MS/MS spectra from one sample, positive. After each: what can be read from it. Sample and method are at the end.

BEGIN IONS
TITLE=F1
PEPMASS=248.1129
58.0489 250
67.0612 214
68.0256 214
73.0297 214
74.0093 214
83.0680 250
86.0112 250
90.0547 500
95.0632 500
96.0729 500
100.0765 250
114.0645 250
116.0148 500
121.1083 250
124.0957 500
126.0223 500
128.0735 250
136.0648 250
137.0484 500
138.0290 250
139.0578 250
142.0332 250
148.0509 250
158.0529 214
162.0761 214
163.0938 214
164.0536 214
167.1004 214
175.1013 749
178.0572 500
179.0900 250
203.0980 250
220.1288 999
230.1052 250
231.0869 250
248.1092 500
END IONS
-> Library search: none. No formula scored well. Neutral losses: H2O to 230.1052. Small ions: 90.0547 C3H8NO2+, 73.0297 C3H5O2+. Observed at 111 s.

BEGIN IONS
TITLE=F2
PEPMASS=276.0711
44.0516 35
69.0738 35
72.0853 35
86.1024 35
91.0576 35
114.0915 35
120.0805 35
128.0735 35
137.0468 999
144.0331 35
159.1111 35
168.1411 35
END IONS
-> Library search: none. Candidate ion formulas, none certain: C11H18NO3S2+ (score 0.11, explains 49%). Observed at 111 s.

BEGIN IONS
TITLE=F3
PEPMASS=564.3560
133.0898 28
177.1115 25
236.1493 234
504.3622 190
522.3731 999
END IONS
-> Best ion formula, uncertain: C24H54NO13+. A better scan would help confirm this. Some main peaks are unassigned, so the spectrum may be mixed. Observed at 111 s.

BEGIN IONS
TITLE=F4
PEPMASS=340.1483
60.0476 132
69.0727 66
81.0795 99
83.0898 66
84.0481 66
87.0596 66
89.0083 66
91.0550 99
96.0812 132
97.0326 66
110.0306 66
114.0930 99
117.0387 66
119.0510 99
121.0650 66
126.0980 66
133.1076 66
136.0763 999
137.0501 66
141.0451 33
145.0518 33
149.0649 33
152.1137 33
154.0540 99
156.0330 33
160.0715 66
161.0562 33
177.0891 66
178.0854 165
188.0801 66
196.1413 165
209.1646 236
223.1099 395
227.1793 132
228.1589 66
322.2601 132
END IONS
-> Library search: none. Candidate ion formulas, none certain: C15H22N3O6+ (score 0.16, explains 62%). Small ions: 91.0550 C7H7+. Observed at 112 s.

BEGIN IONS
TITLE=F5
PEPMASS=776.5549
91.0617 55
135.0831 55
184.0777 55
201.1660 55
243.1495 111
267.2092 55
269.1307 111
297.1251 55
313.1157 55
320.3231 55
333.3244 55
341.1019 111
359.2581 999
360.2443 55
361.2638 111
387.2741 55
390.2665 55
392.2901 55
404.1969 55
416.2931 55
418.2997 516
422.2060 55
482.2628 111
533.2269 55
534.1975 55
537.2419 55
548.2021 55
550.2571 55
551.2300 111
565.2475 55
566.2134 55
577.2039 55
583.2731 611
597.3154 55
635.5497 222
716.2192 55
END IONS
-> Best ion formula, uncertain: C45H79NO7P+. Likely class: Glycerophospholipids. Observed at 112 s.
Peaks: 135.0831: C9H11O+; 184.0777: C12H10NO+; 201.1660: C15H21+; 267.2092: C13H32O3P+; 269.1307: C14H22O3P+; 297.1251: C15H22O4P+; 359.2581: C23H35O3+; 390.2665: C23H36NO4+; 416.2931: C22H43NO4P+; 418.2997: C25H40NO4+; 635.5497: C43H71O3+

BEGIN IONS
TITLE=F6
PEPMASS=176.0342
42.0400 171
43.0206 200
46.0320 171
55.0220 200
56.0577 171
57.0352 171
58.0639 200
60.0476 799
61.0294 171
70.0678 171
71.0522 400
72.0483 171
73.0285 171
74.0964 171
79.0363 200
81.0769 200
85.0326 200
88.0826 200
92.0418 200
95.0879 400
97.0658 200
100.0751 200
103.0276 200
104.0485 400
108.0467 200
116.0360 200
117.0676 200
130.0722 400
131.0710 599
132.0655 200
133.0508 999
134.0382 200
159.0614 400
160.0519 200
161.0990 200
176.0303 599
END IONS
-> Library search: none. No formula scored well. Small ions: 61.0294 C2H5O2+, 57.0352 C3H5O+. Observed at 112 s.

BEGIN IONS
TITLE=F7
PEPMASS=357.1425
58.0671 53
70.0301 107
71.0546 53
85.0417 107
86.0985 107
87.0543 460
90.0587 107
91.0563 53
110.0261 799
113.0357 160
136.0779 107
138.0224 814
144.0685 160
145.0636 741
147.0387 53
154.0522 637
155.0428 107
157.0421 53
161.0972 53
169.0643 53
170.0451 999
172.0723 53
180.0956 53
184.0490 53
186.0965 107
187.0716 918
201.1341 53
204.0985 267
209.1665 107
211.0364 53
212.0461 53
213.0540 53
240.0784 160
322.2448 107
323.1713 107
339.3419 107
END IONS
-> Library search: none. No formula scored well. Small ions: 86.0985 C5H12N+, 85.0417 C3H5N2O+, 70.0301 C3H4NO+, 58.0671 C3H8N+. Observed at 112 s.

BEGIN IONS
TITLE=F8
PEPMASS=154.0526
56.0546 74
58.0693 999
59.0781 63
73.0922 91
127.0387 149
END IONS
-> Best ion formula, uncertain: C4H12NO3S+. The call may need more than this one scan. Some main peaks are unassigned, so the spectrum may be mixed. Observed at 113 s.

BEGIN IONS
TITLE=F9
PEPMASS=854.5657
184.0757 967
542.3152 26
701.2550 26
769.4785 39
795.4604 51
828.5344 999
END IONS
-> Best ion formula, uncertain: C48H82NNaO8P+. Another ion of the same compound would help confirm this. Observed at 113 s.

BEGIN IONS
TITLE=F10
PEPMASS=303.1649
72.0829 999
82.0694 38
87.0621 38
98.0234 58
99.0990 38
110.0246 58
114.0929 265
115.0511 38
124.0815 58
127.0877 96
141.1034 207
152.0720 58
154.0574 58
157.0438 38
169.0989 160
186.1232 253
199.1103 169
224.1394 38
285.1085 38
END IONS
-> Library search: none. No formula scored well. Small ions: 110.0246 C5H4NO2+, 72.0829 C4H10N+. Observed at 114 s.

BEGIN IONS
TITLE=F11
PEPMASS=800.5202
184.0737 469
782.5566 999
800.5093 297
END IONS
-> The ion is C46H75NO8P+. A better scan would help confirm this. Some main peaks are unassigned, so the spectrum may be mixed. Observed at 114 s.

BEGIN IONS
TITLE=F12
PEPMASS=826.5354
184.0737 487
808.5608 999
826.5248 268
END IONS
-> The ion is C46H78NNaO8P+. Another ion of the same compound would help confirm this. Some main peaks are unassigned, so the spectrum may be mixed. Observed at 114 s.

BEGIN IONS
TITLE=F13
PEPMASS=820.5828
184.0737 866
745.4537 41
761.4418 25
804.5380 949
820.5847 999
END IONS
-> Best ion formula, uncertain: C47H83NO8P+. Observed at 115 s.

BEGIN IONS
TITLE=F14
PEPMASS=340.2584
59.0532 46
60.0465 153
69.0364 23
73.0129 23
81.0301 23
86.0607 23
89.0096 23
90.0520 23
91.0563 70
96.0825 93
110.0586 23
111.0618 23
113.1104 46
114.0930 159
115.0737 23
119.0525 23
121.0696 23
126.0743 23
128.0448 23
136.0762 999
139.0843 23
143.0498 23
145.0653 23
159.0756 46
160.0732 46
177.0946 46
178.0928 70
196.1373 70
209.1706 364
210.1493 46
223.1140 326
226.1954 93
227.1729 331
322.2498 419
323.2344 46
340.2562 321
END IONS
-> Best ion formula, uncertain: C18H34N3O3+. Observed at 115 s.
Possible structures for C18H33N3O3 [M+H]+ (probability): 0.20 O=C1CCCCCNC(=O)CCCCCNC(=O)CCCCCN1; 0.80 other
Peaks: 91.0563: C7H7+; 96.0825: C6H10N+; 114.0930: C6H12NO+; 136.0762: C8H10NO+; 160.0732: C5H10N3O3+; 210.1493: C12H20NO2+; 322.2498: C18H32N3O2+; 323.2344: C18H31N2O3+

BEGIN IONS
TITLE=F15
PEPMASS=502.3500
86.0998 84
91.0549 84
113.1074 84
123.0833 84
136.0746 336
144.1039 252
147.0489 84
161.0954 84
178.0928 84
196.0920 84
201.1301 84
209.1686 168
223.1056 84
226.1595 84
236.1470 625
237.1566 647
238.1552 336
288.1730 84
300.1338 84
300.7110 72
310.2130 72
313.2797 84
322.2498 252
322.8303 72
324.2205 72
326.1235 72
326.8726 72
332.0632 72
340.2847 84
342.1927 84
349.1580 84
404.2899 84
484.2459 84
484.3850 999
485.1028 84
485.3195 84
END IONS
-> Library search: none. No formula scored well. Small ions: 113.1074 C6H13N2+, 91.0549 C7H7+. Observed at 115 s.

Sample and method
Source: Haliotis discus hannai
Instrument: ABI Sciex 5600 TripleTOF
Method: positive ion mode, HILIC
Material: hepatopancreas
Treatment: 31 °C acute heat for 3 hours
Acclimation: 30 °C for 62 days
Sample: heat exposure: group H exposure to 31°C for 3hours; chromatography: HILIC; Acquity UPLC BEH Amide (100 x 2.1mm, 1.7µm)
Dataset: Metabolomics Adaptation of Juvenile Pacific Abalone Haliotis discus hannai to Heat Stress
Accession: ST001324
